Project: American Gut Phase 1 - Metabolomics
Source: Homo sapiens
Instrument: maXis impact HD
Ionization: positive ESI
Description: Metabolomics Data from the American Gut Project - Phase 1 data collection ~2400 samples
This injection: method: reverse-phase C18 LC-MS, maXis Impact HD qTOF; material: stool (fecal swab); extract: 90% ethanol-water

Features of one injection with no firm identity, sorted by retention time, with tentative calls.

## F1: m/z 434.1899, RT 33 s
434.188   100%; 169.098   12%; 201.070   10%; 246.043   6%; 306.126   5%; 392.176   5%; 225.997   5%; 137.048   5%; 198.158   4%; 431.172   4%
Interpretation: No formula scored well. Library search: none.

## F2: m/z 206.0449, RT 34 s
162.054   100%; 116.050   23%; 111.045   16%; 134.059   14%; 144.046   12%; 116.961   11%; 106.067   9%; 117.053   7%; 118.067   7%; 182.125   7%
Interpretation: Likely formula C10H7NO4 ([M+H]+, ion C10H8NO4+).
Peak assignments: 134.059 = C8H8NO+ | 162.054 = C9H8NO2+

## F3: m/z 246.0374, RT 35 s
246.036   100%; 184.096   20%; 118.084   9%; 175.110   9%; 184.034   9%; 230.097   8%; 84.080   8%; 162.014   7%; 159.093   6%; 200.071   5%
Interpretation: The ion is C10H9NNaO5+. This ion alone may not settle the call.

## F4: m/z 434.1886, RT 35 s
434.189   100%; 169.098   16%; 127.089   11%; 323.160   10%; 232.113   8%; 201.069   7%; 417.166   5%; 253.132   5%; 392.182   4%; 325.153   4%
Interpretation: No formula scored well. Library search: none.

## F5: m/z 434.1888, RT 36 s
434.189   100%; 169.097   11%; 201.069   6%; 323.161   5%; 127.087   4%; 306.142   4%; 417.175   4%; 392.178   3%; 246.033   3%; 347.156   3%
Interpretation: Losses from the precursor: C2H2O to 392.178. Low-mass fragments fit 127.087 C6H11N2O+. No formula scored well. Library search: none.

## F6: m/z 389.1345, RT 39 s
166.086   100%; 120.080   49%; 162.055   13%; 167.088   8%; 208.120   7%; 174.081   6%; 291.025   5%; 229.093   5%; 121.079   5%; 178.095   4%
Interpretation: Ion formula probably C19H21N2O7+. Class: Carboxylic acids and derivatives.
Peak assignments: 120.080 = C8H10N+ | 162.055 = C9H8NO2+ | 166.086 = C9H12NO2+

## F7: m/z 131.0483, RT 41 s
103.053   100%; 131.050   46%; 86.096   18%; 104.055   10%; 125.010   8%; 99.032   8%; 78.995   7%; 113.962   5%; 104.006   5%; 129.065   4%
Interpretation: Losses from the precursor: CO to 103.053. No formula scored well. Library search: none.

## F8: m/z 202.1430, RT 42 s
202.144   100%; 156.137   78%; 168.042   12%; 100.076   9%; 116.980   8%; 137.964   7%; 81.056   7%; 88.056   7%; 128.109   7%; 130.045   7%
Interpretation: The ion is C10H20NO3+. This scan alone may not settle the call.

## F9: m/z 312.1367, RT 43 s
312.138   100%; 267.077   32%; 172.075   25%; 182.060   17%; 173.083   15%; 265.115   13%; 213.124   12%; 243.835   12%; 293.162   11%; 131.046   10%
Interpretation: Tentative formulas, best first: C15H23NO4P+ (32% of fragment height). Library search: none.

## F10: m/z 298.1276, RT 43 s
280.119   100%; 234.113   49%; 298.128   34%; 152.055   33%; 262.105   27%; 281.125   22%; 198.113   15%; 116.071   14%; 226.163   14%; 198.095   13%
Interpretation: The ion is C14H20NO6+. This scan alone may not settle the call.

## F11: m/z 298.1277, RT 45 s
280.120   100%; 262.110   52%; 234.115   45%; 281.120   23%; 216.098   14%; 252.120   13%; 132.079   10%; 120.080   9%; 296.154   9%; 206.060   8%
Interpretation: The ion is C14H20NO6+. This scan alone may not settle the call.

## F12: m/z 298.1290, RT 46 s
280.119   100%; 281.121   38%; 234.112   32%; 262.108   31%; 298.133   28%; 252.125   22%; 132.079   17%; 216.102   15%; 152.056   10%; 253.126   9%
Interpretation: Ion formula probably C14H20NO6+.

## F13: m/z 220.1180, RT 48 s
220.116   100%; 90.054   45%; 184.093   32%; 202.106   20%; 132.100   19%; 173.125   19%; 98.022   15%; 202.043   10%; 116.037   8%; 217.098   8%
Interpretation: [M+H]+ of C9H17NO5; best candidate, uncertain: pantothenic acid, CC(C)(CO)C(O)C(=O)NCCC(=O)O.

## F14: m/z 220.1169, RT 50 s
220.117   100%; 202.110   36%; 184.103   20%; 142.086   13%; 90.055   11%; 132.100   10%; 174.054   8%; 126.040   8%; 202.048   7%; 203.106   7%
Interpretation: The ion is C9H18NO5+. This scan alone may not settle the call.

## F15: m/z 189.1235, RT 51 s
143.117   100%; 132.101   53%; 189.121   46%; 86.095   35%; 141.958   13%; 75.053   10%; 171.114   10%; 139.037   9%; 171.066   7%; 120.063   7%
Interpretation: Likely formula C8H16N2O3 ([M+H]+, ion C8H17N2O3+). Class: Carboxylic acids and derivatives. This scan alone may not settle the call.
Ranked candidates for C8H16N2O3 [M+H]+: Gly-Ile, CCC(C)C(NC(=O)CN)C(=O)O (15%) | none of these (85%)
Peak assignments: 86.095 = C5H12N+ | 132.101 = C6H14NO2+ | 143.117 = C7H15N2O+ | 189.121 = C8H17N2O3+ (precursor)
